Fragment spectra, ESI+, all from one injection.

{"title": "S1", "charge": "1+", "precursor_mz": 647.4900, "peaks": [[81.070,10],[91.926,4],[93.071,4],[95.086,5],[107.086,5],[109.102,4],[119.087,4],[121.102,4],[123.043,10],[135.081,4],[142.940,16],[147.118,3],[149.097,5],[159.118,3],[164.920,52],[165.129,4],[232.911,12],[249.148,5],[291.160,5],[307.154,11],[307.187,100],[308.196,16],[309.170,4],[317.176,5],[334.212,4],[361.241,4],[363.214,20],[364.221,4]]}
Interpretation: By mass alone: 107.086 C8H11+, 81.070 C6H9+. RT 408 s.

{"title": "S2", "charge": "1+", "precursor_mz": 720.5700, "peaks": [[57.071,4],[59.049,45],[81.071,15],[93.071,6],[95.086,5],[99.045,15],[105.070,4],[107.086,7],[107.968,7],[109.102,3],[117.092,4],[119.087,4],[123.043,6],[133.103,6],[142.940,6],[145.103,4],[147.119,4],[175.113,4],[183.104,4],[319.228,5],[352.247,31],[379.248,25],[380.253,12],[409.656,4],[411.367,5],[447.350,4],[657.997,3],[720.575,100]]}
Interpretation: By mass alone: 119.087 C9H11+, 117.092 C6H13O2+, 109.102 C8H13+, 107.086 C8H11+, 105.070 C8H9+, 99.045 C5H7O2+, 95.086 C7H11+, 93.071 C7H9+, 81.071 C6H9+, 59.049 C3H7O+, 57.071 C4H9+. RT 409 s.

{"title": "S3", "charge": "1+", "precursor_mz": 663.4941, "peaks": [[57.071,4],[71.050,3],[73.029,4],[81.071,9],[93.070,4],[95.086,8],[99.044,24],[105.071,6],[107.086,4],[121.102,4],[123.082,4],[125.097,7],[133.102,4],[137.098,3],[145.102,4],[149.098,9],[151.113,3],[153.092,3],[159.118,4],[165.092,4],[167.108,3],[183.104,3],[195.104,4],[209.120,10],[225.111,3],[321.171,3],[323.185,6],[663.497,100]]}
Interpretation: By mass alone: 159.118 C12H15+, 151.113 C10H15O+, 133.102 C10H13+, 107.086 C8H11+, 105.071 C8H9+, 95.086 C7H11+, 93.070 C7H9+, 81.071 C6H9+, 73.029 C3H5O2+, 57.071 C4H9+. RT 409 s.

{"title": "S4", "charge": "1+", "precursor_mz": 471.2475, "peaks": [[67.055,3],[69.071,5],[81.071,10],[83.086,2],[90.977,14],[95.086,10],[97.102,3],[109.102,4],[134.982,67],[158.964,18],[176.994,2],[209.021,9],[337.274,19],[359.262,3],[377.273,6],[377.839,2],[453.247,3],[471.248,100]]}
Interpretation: Likely formula C22H41O7P ([M+Na]+, ion C22H41NaO7P+). Likely class: Glycerophospholipids. RT 409 s.
Peak assignments: 67.055 C5H7+; 69.071 C5H9+; 81.071 C6H9+; 95.086 C7H11+; 109.102 C8H13+; 134.982 CH5NaO4P+; 471.248 C22H41NaO7P+ precursor
Possible structures for C22H41O7P [M+Na]+ (probability): CCCCCC=CCC=CCCCCCCCC(=O)OCC(O)COP(=O)(O)OC (45%); CCCCCC=CCC=CCCCCCCCC(=O)OC(CO)COP(=O)(O)OC (in silico) (5%); none of these (50%)

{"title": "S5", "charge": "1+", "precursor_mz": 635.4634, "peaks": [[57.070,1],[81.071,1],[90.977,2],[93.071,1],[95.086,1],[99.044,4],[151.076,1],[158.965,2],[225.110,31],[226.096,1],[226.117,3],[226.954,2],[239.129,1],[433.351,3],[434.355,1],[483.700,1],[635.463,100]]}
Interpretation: Likely formula C39H64O5 ([M+Na]+, ion C39H64NaO5+). Likely class: Steroids and steroid derivatives. RT 409 s.
Peak assignments: 99.044 C5H7O2+; 225.110 C10H18NaO4+; 635.463 C39H64NaO5+ precursor
Possible structures for C39H64O5 [M+Na]+ (probability): CC(C)CCCC(C)C1CCC2C3CC=C4CC(CC=O)(OC(=O)CCCCCCCCC(=O)O)CCC4(C)C3CCC12C (12%); CCC(CCC(C)C1CCC2C3C(=O)C=C4CC(OC(=O)CCCCCCCCC(=O)O)CCC4(C)C3CCC12C)C(C)C (in silico) (3%); none of these (85%)

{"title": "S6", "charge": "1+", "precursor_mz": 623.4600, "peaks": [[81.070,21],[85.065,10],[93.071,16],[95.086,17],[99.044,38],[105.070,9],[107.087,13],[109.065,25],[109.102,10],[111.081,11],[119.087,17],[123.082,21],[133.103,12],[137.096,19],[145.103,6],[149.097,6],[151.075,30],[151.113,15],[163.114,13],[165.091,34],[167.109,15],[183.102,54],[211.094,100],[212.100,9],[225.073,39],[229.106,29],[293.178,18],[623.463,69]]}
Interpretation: By mass alone: 119.087 C9H11+, 111.081 C7H11O+, 109.102 C8H13+, 107.087 C8H11+, 105.070 C8H9+, 95.086 C7H11+, 93.071 C7H9+, 81.070 C6H9+. RT 410 s.

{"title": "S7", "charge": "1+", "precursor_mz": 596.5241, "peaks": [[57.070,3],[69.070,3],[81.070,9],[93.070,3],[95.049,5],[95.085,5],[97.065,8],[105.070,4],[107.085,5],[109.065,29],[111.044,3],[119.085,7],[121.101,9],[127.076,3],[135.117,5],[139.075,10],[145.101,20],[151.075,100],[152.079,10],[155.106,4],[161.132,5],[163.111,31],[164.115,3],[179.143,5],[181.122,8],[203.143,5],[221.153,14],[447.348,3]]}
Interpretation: Candidate ion formulas, none certain: C36H70NO5+, score 0.70. Top candidate: [M+NH4]+ of C36H66O5. Under C36H70NO5+: main product ions: 221.153 C14H21O2+, 203.143 C14H19O+, 181.122 C11H17O2+, 179.143 C12H19O+, 163.111 C11H15O+, 161.132 C12H17+, 155.106 C9H15O2+, 151.075 C9H11O2+, 145.101 C11H13+, 139.075 C8H11O2+, 135.117 C10H15+, 119.085 C9H11+, 109.065 C7H9O+, 107.085 C8H11+, 105.070 C8H9+, 97.065 C6H9O+, 95.085 C7H11+, 95.049 C6H7O+, 81.070 C6H9+. RT 410 s.

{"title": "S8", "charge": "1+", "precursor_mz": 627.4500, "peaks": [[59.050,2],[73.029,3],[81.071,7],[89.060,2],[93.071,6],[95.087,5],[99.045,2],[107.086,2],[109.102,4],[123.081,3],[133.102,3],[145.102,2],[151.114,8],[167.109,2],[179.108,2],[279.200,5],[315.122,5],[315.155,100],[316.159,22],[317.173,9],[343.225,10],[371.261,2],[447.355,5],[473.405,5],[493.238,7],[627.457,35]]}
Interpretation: By mass alone: 95.087 C7H11+, 93.071 C7H9+, 81.071 C6H9+. RT 411 s.

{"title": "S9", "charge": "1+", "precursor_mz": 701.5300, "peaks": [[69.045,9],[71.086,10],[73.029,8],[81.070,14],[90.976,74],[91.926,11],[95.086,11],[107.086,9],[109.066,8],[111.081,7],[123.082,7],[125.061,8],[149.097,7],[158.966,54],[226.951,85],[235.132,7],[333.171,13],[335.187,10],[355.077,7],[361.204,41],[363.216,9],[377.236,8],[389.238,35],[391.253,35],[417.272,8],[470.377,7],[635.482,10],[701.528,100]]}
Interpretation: By mass alone: 125.061 C7H9O2+, 111.081 C7H11O+, 109.066 C7H9O+, 107.086 C8H11+, 95.086 C7H11+, 81.070 C6H9+, 73.029 C3H5O2+, 71.086 C5H11+, 69.045 C3H5N2+. RT 411 s.

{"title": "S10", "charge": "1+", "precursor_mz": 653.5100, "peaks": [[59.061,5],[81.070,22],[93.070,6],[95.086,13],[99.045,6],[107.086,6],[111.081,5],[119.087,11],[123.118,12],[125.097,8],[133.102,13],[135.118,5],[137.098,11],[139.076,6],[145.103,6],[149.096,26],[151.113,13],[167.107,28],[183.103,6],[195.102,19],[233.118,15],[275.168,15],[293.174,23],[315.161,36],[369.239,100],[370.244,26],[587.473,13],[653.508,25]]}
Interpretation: By mass alone: 123.118 C9H15+, 119.087 C9H11+, 111.081 C7H11O+, 107.086 C8H11+, 99.045 C5H7O2+, 95.086 C7H11+, 93.070 C7H9+, 81.070 C6H9+, 59.061 C2H7N2+. Candidate ion formulas, none certain: C37H69N2O7+, score 0.30. RT 413 s.

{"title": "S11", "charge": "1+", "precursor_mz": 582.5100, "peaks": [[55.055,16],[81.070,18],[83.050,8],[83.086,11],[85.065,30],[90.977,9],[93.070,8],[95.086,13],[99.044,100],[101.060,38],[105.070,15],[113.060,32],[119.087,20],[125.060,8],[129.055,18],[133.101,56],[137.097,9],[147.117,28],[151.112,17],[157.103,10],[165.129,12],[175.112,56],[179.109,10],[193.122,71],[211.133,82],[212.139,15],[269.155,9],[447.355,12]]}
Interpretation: Candidate ion formulas, none certain: C35H68NO5+, score 0.70. Top candidate: [M+NH4]+ of C35H64O5. Under C35H68NO5+: assigned ions: 211.133 C12H19O3+, 193.122 C12H17O2+, 175.112 C12H15O+, 151.112 C10H15O+, 147.117 C11H15+, 137.097 C9H13O+, 133.101 C10H13+, 129.055 C6H9O3+, 125.060 C7H9O2+, 113.060 C6H9O2+, 105.070 C8H9+, 101.060 C5H9O2+, 99.044 C5H7O2+, 95.086 C7H11+, 93.070 C7H9+, 85.065 C5H9O+, 83.086 C6H11+, 83.050 C5H7O+, 81.070 C6H9+, 55.055 C4H7+. RT 414 s.

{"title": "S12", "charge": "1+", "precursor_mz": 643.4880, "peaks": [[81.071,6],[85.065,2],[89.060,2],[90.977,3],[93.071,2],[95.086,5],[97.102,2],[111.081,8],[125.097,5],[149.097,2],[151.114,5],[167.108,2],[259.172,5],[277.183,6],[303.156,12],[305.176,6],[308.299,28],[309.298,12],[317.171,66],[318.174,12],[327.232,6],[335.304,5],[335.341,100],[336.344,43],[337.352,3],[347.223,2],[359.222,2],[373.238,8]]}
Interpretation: By mass alone: 111.081 C7H11O+, 81.071 C6H9+. RT 414 s.

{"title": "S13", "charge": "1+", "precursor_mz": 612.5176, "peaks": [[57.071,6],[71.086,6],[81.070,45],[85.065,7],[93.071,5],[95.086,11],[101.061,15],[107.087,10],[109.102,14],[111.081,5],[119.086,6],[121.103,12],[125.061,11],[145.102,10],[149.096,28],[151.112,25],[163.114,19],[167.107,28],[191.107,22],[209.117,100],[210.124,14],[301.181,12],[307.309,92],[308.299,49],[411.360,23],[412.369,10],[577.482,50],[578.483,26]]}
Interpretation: Precursor loses H2O + NH3 to 577.482. By mass alone: 119.086 C9H11+, 109.102 C8H13+, 107.087 C8H11+, 101.061 C5H9O2+, 95.086 C7H11+, 93.071 C7H9+, 81.070 C6H9+, 71.086 C5H11+, 57.071 C4H9+. RT 415 s.

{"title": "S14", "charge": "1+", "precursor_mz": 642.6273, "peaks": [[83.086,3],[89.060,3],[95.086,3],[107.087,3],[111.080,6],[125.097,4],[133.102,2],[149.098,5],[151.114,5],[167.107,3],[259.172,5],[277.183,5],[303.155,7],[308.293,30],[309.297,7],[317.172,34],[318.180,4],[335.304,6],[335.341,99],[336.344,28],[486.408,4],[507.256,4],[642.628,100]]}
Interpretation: Ion formula probably C42H80N3O+. RT 415 s.
Peak assignments: 111.080 C7H11O+; 308.293 C20H38NO+; 335.304 C21H39N2O+; 335.341 C22H43N2+; 642.628 C42H80N3O+ precursor

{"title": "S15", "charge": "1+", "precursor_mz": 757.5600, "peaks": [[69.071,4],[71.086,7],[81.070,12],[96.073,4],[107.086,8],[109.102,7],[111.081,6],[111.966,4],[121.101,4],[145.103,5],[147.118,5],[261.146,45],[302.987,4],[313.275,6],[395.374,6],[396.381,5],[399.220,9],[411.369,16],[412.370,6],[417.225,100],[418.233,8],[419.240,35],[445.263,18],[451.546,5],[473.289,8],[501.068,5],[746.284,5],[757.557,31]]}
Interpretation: By mass alone: 147.118 C11H15+, 109.102 C8H13+, 107.086 C8H11+, 81.070 C6H9+, 71.086 C5H11+. RT 415 s.

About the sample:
Organism: Homo sapiens
Acquired on: Q Exactive
Preparation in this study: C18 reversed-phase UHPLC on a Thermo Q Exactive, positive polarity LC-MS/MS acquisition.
Method: C18 RP-UHPLC, positive mode, Q Exactive
Material: feces
Title: ONR HumanStudy
MassIVE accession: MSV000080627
